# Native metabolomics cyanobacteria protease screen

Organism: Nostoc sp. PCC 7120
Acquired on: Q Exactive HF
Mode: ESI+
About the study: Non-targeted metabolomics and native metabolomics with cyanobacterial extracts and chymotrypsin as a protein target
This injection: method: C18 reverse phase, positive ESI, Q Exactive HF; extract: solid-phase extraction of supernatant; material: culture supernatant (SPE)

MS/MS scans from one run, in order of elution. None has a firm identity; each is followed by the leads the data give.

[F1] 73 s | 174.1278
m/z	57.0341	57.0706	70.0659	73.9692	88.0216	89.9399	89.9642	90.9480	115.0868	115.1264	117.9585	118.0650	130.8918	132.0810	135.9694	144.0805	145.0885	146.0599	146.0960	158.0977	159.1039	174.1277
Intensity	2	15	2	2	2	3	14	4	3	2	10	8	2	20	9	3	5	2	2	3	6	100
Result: [M+H]+ of C12H15N; best candidate, uncertain: 2,2,4-Trimethyl-1,2-dihydroquinoline, CC1=CC(C)(C)Nc2ccccc21.
Peak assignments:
57.0706 C4H9+ loss of C8H7N
70.0659 C4H8N+ loss of C8H8
118.0650 C8H8N+ loss of C4H8
132.0810 C9H10N+ loss of C3H6
144.0805 C10H10N+ loss of C2H6
145.0885 C10H11N+•
146.0960 C10H12N+ loss of C2H4
158.0977 C11H12N+ loss of CH4
159.1039 C11H13N+•
174.1277 C12H16N+ precursor
Ranked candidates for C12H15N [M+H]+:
2,2,4-Trimethyl-1,2-dihydroquinoline, CC1=CC(C)(C)Nc2ccccc21, p=64%
3-tert-butyl-1H-indole, CC(C)(C)c1c[nH]c2ccccc12, p=6%
2-tert-butyl-3H-indole, CC(C)(C)C1=Nc2ccccc2C1, p=4%
something else, p=26%

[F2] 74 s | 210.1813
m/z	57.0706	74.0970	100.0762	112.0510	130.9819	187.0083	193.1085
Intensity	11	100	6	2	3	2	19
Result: Small ions: 74.0970 C4H12N+. No confident formula. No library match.

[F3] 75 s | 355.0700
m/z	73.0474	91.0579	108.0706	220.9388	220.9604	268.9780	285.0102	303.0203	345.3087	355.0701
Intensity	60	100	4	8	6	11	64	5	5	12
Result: Likely siloxane background ion.

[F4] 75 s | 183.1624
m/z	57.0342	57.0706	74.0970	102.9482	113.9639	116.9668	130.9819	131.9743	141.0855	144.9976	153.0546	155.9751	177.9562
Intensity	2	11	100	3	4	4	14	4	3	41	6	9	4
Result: Small ions: 74.0970 C4H12N+. No confident formula. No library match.

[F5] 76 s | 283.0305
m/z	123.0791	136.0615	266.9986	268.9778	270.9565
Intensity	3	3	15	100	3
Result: Likely inorganic or metal-containing ion.

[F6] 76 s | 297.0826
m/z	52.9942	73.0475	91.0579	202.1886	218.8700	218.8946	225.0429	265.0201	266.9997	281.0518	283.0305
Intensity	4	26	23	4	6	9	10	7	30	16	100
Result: Reads as iron adduct ion (FeC10H25O4S+).

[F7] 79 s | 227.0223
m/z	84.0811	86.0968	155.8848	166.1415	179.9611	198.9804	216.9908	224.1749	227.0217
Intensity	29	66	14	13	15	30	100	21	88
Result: Likely inorganic or metal-containing ion. This scan alone may not settle the call.

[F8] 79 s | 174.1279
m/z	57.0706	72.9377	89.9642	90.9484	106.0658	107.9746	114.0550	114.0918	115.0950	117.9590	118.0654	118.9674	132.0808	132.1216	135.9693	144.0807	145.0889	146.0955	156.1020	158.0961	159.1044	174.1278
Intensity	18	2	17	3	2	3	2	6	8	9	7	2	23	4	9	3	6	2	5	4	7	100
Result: [M+H]+ of C12H15N; best candidate, uncertain: 2,2,4-Trimethyl-1,2-dihydroquinoline, CC1=CC(C)(C)Nc2ccccc21.

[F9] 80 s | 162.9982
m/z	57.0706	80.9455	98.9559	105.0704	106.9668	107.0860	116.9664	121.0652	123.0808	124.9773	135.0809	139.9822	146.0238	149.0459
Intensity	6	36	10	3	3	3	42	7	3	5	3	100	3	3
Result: Likely inorganic or metal-containing ion.

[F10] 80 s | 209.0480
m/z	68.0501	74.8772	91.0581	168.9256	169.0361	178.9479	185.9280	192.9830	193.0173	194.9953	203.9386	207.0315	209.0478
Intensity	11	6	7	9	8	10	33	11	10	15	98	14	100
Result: Likely inorganic or metal-containing ion. This scan alone may not settle the call.

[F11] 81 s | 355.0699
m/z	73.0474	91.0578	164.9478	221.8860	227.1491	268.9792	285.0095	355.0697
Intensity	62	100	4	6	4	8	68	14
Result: Likely siloxane background ion.

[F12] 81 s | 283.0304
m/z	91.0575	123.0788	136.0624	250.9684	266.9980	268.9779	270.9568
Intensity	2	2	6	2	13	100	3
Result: Likely inorganic or metal-containing ion.

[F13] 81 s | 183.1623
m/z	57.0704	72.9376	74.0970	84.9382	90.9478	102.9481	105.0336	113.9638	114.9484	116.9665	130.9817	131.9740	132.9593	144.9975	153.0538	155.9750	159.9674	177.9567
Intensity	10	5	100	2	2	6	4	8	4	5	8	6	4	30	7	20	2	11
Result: Small ions: 74.0970 C4H12N+. No confident formula. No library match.

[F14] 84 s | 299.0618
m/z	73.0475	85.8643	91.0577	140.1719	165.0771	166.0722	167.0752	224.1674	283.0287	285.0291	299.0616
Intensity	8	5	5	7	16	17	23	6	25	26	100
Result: Small ions: 165.0771 C7H9N4O+. No confident formula. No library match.

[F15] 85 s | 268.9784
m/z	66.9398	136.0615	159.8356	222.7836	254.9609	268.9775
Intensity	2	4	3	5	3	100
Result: Likely inorganic or metal-containing ion.

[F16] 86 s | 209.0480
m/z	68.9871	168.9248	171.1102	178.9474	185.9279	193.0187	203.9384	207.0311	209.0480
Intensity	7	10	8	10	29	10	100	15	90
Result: Likely inorganic or metal-containing ion.

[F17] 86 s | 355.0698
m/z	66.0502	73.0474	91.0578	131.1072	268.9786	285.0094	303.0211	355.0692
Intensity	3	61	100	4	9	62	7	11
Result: Likely siloxane background ion.

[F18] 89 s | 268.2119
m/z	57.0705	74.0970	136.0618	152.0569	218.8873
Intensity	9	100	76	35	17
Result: Small ions: 74.0970 C4H12N+. No confident formula. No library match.

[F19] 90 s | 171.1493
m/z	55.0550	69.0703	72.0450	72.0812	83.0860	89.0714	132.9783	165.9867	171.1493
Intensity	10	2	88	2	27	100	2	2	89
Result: Ion C9H19N2O+, likely [M+H]+ of C9H18N2O; structure open.
Peak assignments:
55.0550 C4H7+ loss of C5H12N2O
72.0450 C3H6NO+ loss of C6H13N
83.0860 C6H11+ loss of C3H8N2O
89.0714 C3H9N2O+ loss of C6H10
171.1493 C9H19N2O+ precursor
Ranked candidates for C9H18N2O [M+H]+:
3-Cyclohexyl-1,1-dimethylurea, CN(C)C(=O)NC1CCCCC1, p=28%
something else, p=72%

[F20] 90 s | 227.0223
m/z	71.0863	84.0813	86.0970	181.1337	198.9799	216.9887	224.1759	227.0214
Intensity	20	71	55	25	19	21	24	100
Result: Likely inorganic or metal-containing ion. This scan alone may not settle the call.

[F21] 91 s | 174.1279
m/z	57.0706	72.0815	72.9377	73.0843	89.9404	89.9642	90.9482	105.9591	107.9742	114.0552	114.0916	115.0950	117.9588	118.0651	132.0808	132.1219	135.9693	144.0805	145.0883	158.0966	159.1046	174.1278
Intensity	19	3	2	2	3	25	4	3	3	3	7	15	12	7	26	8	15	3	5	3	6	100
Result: [M+H]+ of C12H15N; best candidate, uncertain: 2,2,4-Trimethyl-1,2-dihydroquinoline, CC1=CC(C)(C)Nc2ccccc21.

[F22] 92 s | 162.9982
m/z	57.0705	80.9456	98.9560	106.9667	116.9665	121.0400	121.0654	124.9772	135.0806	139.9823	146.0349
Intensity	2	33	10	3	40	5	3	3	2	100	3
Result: Likely inorganic or metal-containing ion.
